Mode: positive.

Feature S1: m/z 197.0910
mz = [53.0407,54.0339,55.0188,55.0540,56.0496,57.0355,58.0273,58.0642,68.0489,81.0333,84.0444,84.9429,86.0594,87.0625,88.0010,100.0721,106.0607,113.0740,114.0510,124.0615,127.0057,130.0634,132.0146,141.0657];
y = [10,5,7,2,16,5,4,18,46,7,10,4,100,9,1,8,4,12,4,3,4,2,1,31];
annotation = ["","C3H4N+","C3H3O+","","C3H6N+","","C2H4NO+","C3H8N+","C4H6N+","C5H5O+","C4H6NO+","","C4H8NO+","","","","","","","","","","","C6H9N2O2+"]
Assignment: C9H13N2O3+; most likely C9H12N2O3 as [M+H]+. No structure assigned. Confidence 0.87. RT = 44 s.
Possible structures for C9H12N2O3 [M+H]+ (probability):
  C=CCN1C(=O)N2CCCC2(O)C1=O (4%)
  C=CCN1C(=O)C2CC(O)CN2C1=O (in silico) (3%)
  C=CC1NC(=O)C2CC(O)CN2C1=O (in silico) (3%)
  O=C1C2CC(O)CN2C(=O)N1C1CC1 (in silico) (3%)
  other (87%)

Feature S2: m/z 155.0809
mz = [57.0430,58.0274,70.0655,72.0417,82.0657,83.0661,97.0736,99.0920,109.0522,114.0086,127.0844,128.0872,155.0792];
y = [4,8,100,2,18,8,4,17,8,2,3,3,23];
annotation = ["C2H5N2+","C2H4NO+","C4H8N+","","C5H8N+","","","C5H11N2+","","","","","precursor"]
Assignment: C7H11N2O2+; most likely C7H10N2O2 as [M+H]+. No structure assigned. Likely class: Carboxylic acids and derivatives. This scan alone may not settle the call. Confidence 0.93. RT = 32 s.
Possible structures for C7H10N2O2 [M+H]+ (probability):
  Cyclo-prolylglycine, O=C1NCC(=O)N2CCCC12 (35%)
  3-prop-2-enylpiperazine-2,5-dione, C=CCC1NC(=O)CNC1=O (13%)
  3-propan-2-ylidenepiperazine-2,5-dione, CC(C)=C1NC(=O)CNC1=O (6%)
  6,7,8,8a-tetrahydro-4H-pyrrolo[1,2-a]pyrazine-1,3-dione, O=C1CN2CCCC2C(=O)N1 (3%)
  other (43%)

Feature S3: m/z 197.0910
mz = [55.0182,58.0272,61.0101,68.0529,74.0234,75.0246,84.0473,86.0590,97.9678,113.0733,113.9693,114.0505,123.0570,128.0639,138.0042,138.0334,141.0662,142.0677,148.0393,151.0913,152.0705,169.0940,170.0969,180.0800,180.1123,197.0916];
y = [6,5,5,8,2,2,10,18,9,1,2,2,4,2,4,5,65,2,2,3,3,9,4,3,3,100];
annotation = ["C3H3O+","C2H4NO+","","","","","","C4H8NO+","","","","","","","","","C6H9N2O2+","","","","","","","","","precursor"]
Assignment: C9H13N2O3+; most likely C9H12N2O3 as [M+H]+. No structure assigned. This scan alone may not settle the call. Confidence 0.84. RT = 44 s

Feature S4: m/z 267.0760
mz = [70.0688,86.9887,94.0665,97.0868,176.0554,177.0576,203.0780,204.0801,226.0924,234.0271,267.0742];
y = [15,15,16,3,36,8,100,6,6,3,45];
annotation = ["","","","","","","C9H12N2NaO2+","","","","precursor"]
Assignment: Tentative composition C10H16N2NaO3S+. Confidence 0.70. RT = 32 s.
Possible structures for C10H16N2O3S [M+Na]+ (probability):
  Cyclo(L-Pro-OMet), C[S+]([O-])CCC1NC(=O)C2CCCN2C1=O (41%)
  other (59%)

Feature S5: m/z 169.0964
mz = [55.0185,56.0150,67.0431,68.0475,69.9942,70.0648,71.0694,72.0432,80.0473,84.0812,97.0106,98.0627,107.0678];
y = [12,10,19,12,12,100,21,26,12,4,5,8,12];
annotation = ["C3H3O+","","","","","C4H8N+","","C3H6NO+","","C5H10N+","","",""]
Assignment: Tentatively Cyclo(-Ala-Pro), CC1N=C(O)C2CCCN2C1=O (C8H12N2O2, [M+H]+). This scan alone may not settle the call. Confidence 0.68. RT = 40 s.
Possible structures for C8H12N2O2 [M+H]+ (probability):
  Cyclo(-Ala-Pro), CC1N=C(O)C2CCCN2C1=O (68%)
  other (32%)

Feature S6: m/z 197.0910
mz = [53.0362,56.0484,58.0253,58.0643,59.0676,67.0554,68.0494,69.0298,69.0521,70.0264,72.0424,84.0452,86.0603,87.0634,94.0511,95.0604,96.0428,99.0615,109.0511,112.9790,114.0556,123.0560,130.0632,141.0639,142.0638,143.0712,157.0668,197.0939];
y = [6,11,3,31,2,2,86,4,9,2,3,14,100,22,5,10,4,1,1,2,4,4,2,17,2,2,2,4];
annotation = ["","C3H6N+","","C3H8N+","","","C4H6N+","","","","","C4H6NO+","C4H8NO+","","C2H8NO3+","C5H7N2+","C5H6NO+","","","","C5H8NO2+","","","C6H9N2O2+","","","",""]
Assignment: C9H13N2O3+; most likely C9H12N2O3 as [M+H]+. No structure assigned. Confidence 0.89. RT = 39 s.
Possible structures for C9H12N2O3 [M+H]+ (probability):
  C=CCN1C(=O)N2CCCC2(O)C1=O (4%)
  C=CCN1C(=O)C2CC(O)CN2C1=O (in silico) (3%)
  C=CC1NC(=O)C2CC(O)CN2C1=O (in silico) (3%)
  O=C1C2CC(O)CN2C(=O)N1C1CC1 (in silico) (3%)
  other (87%)

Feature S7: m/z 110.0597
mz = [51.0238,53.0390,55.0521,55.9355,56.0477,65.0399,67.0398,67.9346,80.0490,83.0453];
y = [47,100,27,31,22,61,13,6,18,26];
annotation = ["C4H3+","C4H5+","","","C3H6N+","C5H5+","","","C5H6N+",""]
Assignment: C6H8NO+; most likely C6H7NO as [M+H]+. No structure assigned. Confidence 0.89. RT = 35 s.
Possible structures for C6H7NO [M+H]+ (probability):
  1-(furan-2-yl)ethenamine, C=C(N)c1ccco1 (12%)
  O-phenylhydroxylamine, NOc1ccccc1 (4%)
  other (84%)

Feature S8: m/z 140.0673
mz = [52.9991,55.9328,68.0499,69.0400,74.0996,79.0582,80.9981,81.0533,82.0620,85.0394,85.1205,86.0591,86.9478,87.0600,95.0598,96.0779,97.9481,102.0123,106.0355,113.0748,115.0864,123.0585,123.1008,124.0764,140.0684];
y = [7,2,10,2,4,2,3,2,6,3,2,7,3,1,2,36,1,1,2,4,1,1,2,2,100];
annotation = ["CH2NaO+","","C4H6N+","","","","","","C3H9NNa+","","","C4H8NO+","","","","C4H11NNa+","","","","","","","","","precursor"]
Assignment: C5H11NNaO2+; most likely C5H11NO2 as [M+Na]+. No structure assigned. This scan alone may not settle the call. Confidence 0.80. RT = 46 s

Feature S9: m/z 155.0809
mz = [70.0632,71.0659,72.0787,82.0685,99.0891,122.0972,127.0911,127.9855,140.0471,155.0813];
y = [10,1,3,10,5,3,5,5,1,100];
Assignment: Ion formula C7H11N2O2+; adduct and structure open. This scan alone may not settle the call. RT = 32 s

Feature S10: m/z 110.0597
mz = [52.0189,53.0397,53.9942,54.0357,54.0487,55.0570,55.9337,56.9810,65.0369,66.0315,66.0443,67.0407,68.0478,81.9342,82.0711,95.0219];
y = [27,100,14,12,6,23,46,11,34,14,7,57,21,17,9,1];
annotation = ["C3H2N+","C4H5+","","","","","","","C5H5+","","","","C4H6N+","","",""]
Assignment: C6H8NO+; most likely C6H7NO as [M+H]+. No structure assigned. Confidence 0.78. RT = 42 s

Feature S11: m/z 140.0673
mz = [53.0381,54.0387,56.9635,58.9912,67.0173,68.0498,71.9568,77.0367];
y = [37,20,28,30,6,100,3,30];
annotation = ["C4H5+","","","","C4H3O+","C4H6N+","",""]
Assignment: C5H11NNaO2+; most likely C5H11NO2 as [M+Na]+. No structure assigned. Another ion of the same compound would help confirm this. Confidence 0.81. RT = 44 s

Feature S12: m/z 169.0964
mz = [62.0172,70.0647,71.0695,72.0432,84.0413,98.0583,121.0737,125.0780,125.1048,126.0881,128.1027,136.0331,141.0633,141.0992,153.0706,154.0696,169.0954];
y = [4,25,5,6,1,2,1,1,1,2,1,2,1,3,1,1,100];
annotation = ["","C4H8N+","","C3H6NO+","","C5H8NO+","","","","","","","","","","","precursor"]
Assignment: C8H13N2O2+; most likely C8H12N2O2 as [M+H]+. No structure assigned. This scan alone may not settle the call. Confidence 0.92. RT = 37 s.
Possible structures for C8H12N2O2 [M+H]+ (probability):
  Cyclo(-Ala-Pro), CC1N=C(O)C2CCCN2C1=O (31%)
  CN1CC(=O)N2CCCC2C1=O (5%)
  other (64%)

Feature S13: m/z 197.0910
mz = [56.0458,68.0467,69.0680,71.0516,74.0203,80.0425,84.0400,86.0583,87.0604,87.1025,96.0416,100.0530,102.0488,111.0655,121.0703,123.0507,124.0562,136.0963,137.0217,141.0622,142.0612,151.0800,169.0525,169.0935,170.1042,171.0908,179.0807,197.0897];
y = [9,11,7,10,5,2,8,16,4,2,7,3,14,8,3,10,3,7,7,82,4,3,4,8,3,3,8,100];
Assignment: Ion formula C9H13N2O3+; adduct and structure open. This scan alone may not settle the call. RT = 50 s

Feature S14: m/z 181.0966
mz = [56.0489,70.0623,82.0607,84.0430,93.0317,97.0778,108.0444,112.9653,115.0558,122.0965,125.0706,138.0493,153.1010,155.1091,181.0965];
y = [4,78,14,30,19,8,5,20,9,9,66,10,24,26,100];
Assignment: Ion formula C9H13N2O2+; adduct and structure open. This scan alone may not settle the call. RT = 34 s

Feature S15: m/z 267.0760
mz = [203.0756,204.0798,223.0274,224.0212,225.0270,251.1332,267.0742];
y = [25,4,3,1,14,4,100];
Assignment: Tentative composition C10H16N2NaO3S+. This scan alone may not settle the call. RT = 33 s

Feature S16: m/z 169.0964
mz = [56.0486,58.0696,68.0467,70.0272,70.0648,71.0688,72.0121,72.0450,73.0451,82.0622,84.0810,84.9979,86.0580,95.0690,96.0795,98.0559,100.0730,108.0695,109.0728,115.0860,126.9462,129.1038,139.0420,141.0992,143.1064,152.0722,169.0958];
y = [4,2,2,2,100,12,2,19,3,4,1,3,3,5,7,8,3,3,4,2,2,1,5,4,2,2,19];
annotation = ["","","","","C4H8N+","","","C3H6NO+","","","","","","","C6H10N+","","","","","","","","","","","","precursor"]
Assignment: C8H13N2O2+; most likely C8H12N2O2 as [M+H]+. No structure assigned. This scan alone may not settle the call. Confidence 0.85. RT = 37 s.
Possible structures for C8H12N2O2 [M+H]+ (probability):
  Cyclo(-Ala-Pro), CC1N=C(O)C2CCCN2C1=O (27%)
  CC1C(=O)NC(=O)C2CCCN12 (3%)
  other (70%)

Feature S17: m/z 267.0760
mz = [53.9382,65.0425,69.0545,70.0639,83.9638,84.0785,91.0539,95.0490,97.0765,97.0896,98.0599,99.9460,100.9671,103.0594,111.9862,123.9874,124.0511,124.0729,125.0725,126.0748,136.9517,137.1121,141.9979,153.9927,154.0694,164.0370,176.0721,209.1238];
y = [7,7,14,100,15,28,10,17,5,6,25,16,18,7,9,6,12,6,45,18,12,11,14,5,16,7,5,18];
annotation = ["","","","C4H8N+","","","C7H7+","C6H7O+","C5H9N2+","","C5H8NO+","","CH2NaO2S+","","C4H2NOS+","","","C5H11NNaO+","","","","","","C4H5NNaO2S+","C8H12NS+","C5H10NO3S+","C7H14NO2S+",""]
Assignment: Tentative composition C10H16N2NaO3S+. This scan alone may not settle the call. Confidence 0.69. RT = 35 s.
Possible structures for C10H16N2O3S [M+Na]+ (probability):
  Cyclo(L-Pro-OMet), C[S+]([O-])CCC1NC(=O)C2CCCN2C1=O (26%)
  other (74%)

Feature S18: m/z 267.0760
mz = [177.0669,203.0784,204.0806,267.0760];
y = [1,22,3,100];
annotation = ["","C9H12N2NaO2+","","precursor"]
Assignment: Tentative composition C10H16N2NaO3S+. This scan alone may not settle the call. Confidence 0.69. RT = 32 s.
Possible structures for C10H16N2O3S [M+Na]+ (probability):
  Cyclo(L-Pro-OMet), C[S+]([O-])CCC1NC(=O)C2CCCN2C1=O (26%)
  other (74%)

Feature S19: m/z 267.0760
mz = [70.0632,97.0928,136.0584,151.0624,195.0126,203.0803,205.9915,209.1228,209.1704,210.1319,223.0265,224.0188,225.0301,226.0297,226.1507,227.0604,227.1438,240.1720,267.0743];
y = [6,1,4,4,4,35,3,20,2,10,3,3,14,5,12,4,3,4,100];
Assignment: Tentative composition C10H16N2NaO3S+. This scan alone may not settle the call. RT = 35 s

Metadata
Source: Antarctic bacteria
Instrument: Agilent QTOF
Preparation in this study: In situ ethyl acetate extraction of 7-day cultures at 15 °C, dried, resuspended in methanol; 1 µL on Zorbax C8 RRHD column, water/acetonitrile gradient, Agilent QTOF MS/MS at 20 eV.
Treatment: untreated control
Medium: YEME
Data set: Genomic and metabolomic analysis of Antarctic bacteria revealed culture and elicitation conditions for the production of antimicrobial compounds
Keywords: Metabolome, Antarctic, Bacteria
